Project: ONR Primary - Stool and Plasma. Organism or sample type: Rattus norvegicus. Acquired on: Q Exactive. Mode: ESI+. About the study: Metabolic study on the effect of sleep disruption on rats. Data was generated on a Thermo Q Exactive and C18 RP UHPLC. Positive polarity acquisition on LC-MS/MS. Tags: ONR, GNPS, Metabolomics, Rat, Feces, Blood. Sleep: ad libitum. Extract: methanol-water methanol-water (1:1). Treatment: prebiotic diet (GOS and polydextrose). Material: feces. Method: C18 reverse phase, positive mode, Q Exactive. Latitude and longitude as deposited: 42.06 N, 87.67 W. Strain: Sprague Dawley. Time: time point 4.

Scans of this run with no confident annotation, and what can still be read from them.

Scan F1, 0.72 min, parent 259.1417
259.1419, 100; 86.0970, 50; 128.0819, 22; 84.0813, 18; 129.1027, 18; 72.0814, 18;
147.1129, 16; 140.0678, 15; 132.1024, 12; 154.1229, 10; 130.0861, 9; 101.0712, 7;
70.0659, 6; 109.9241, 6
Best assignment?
C13H20N2NaO2+; most likely C13H20N2O2 as [M+Na]+. No structure assigned. Another ion of the same compound would help confirm this.
Annotated peaks: 259.1419 = C13H20N2NaO2+ precursor; 154.1229 = C9H16NO+; 147.1129 = C6H15N2O2+; 140.0678 = C5H11NNaO2+; 132.1024 = C6H14NO2+; 130.0861 = C6H12NO2+; 129.1027 = C6H13N2O+; 101.0712 = C4H9N2O+; 86.0970 = C5H12N+; 84.0813 = C5H10N+; 72.0814 = C4H10N+; 70.0659 = C4H8N+

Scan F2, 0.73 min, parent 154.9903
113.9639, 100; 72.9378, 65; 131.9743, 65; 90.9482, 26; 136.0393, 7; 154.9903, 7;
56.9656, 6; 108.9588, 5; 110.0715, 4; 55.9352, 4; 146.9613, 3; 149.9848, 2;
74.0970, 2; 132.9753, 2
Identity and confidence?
Likely inorganic or metal-containing ion.

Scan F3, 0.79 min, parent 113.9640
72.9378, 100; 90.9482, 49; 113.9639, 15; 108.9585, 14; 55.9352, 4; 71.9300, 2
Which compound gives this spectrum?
Likely iron adduct ion: FeC2H4NO+.

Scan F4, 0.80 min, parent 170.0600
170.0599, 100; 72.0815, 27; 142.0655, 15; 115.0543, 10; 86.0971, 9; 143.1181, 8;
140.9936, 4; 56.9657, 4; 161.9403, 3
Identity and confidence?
Ion formula C11H8NO+; adduct and structure open.

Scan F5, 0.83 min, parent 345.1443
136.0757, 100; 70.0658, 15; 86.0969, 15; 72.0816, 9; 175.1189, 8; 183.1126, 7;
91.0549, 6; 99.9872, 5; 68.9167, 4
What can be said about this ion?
[M+H]+ of C18H20N2O5; a weak lead is Tyr-Tyr, NC(Cc1ccc(O)cc1)C(=O)NC(Cc1ccc(O)cc1)C(=O)O or something close to it.
Ranked candidates for C18H20N2O5 [M+H]+: 10% Tyr-Tyr, NC(Cc1ccc(O)cc1)C(=O)NC(Cc1ccc(O)cc1)C(=O)O; 90% something else
Annotated peaks: 183.1126 = C9H15N2O2+; 136.0757 = C8H10NO+; 91.0549 = C7H7+; 86.0969 = C5H12N+; 72.0816 = C4H10N+; 70.0658 = C4H8N+

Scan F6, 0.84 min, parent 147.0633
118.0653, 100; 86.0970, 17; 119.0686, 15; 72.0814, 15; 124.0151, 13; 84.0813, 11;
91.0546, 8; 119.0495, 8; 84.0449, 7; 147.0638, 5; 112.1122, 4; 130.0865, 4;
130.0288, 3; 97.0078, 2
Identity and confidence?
No confident formula. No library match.

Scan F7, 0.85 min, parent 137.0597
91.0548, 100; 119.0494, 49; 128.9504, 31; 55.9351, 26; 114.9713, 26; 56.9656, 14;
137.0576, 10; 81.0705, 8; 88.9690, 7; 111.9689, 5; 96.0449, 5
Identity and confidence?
Ion formula C8H9O2+; adduct and structure open. A better scan would help confirm this.
Annotated peaks: 119.0494 = C8H7O+ (H2O lost); 91.0548 = C7H7+ (CH2O2 lost); 81.0705 = C6H9+ (C2O2 lost)

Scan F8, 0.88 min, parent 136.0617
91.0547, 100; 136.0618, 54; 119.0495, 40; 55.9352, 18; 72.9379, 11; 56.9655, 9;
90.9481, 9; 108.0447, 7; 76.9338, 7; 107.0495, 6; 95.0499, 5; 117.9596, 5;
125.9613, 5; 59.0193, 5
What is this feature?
Ion formula C5H6N5+; adduct and structure open. Some main peaks are unassigned, so the spectrum may be mixed.
